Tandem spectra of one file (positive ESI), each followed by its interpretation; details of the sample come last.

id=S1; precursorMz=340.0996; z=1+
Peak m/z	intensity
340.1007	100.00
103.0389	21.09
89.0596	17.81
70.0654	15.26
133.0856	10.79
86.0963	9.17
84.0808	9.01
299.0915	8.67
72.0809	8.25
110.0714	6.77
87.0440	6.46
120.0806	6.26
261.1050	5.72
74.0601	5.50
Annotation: Tentative composition C13H19NNaO8+. This ion alone may not settle the call. (p = 0.60). Observed at 109 s.
Peak assignments: 340.1007 C13H19NNaO8+ precursor; 120.0806 C8H10N+; 103.0389 C4H7O3+; 89.0596 C4H9O2+; 87.0440 C4H7O2+; 86.0963 C5H12N+; 84.0808 C5H10N+; 74.0601 C3H8NO+; 72.0809 C4H10N+; 70.0654 C4H8N+

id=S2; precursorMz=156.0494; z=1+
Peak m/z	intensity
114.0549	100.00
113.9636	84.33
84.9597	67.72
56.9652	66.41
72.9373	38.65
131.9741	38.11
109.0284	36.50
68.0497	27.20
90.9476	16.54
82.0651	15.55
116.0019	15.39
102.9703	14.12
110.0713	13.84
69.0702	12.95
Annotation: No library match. Formula: undetermined. Small ions: 82.0651 C5H8N+, 69.0702 C5H9+, 68.0497 C4H6N+. Observed at 105 s.

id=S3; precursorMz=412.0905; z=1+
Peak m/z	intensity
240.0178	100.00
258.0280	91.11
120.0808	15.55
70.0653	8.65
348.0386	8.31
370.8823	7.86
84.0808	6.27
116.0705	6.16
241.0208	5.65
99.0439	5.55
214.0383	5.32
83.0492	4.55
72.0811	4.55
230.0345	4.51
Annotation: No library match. Candidate ion formulas, none certain: C14H22NO11S+ (score 0.47, explains 88%). Small ions: 120.0808 C8H10N+, 116.0705 C5H10NO2+, 99.0439 C5H7O2+, 84.0808 C5H10N+, 70.0653 C4H8N+. Observed at 72 s.

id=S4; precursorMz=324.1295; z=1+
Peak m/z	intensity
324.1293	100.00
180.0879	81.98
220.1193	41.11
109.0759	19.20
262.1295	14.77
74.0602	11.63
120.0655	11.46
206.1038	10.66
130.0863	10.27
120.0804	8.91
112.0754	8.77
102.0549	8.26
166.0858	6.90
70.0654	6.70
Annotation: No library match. Candidate ion formulas, none certain: C13H18N5O5+ (score 0.84, explains 96%); C13H26NO4S2+ (score 0.16, explains 87%). If right, neutral C13H17N5O5, [M+H]+. If C13H18N5O5+: assigned ions: 262.1295 C12H16N5O2+, 220.1193 C10H14N5O+, 206.1038 C9H12N5O+, 180.0879 C7H10N5O+, 166.0858 C9H12NO2+, 130.0863 C6H12NO2+, 120.0804 C8H10N+, 120.0655 C4H10NO3+, 112.0754 C6H10NO+, 109.0759 C6H9N2+, 102.0549 C4H8NO2+, 74.0602 C3H8NO+, 70.0654 C4H8N+. Observed at 93 s.

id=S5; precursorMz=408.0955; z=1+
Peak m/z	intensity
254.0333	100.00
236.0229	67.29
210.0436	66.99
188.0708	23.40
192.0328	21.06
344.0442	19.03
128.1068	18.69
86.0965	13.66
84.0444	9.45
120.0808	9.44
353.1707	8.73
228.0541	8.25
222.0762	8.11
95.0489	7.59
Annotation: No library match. Candidate ion formulas, none certain: C15H22NO10S+ (score 0.45, explains 96%). Small ions: 128.1068 C7H14NO+, 120.0808 C8H10N+, 95.0489 C6H7O+, 86.0965 C5H12N+, 84.0444 C4H6NO+. Observed at 71 s.

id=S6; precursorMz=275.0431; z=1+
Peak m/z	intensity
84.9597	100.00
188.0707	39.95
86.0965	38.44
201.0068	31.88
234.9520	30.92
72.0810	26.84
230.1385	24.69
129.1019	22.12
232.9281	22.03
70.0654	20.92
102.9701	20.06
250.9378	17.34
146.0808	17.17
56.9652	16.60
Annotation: Reads as calcium adduct ion (CaC6H18NO6Cl+). (p = 0.56). Observed at 113 s.

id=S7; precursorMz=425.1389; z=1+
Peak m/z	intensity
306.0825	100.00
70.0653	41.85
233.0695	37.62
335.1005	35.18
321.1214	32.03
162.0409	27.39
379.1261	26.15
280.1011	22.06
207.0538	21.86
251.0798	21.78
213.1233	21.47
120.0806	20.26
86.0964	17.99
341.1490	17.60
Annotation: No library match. Candidate ion formulas, none certain: C20H21N6O3S+ (score 0.10, explains 87%). Small ions: 162.0409 C6H4N5O+, 120.0806 C8H10N+, 86.0964 C5H12N+, 70.0653 C4H8N+. Observed at 124 s.

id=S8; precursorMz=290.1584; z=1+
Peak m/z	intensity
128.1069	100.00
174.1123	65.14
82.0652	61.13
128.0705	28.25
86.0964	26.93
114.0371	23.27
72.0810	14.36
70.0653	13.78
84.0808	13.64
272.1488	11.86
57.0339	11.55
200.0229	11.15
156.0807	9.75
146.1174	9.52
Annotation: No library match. Candidate ion formulas, none certain: C13H24NO6+ (score 0.83, explains 80%). If right, neutral C13H23NO6, [M+H]+. If C13H24NO6+: assigned ions: 272.1488 C13H22NO5+, 174.1123 C8H16NO3+, 156.0807 C11H10N+, 146.1174 C7H16NO2+, 128.1069 C7H14NO+, 128.0705 C6H10NO2+, 86.0964 C5H12N+, 84.0808 C5H10N+, 82.0652 C5H8N+, 72.0810 C4H10N+, 70.0653 C4H8N+, 57.0339 C3H5O+. Neutral losses: H2O to 272.1488, C6H10O5 to 128.1069. Observed at 122 s.

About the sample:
Organism or sample type: Homo sapiens
Acquired on: Q Exactive
Study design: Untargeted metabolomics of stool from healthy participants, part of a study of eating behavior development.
Method: C18 RP-UHPLC, Q Exactive, positive mode
Clinical group: healthy
Material: stool
Extract: ethanol-water (9:1)
Project: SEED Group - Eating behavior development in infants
Tags: Metabolomics
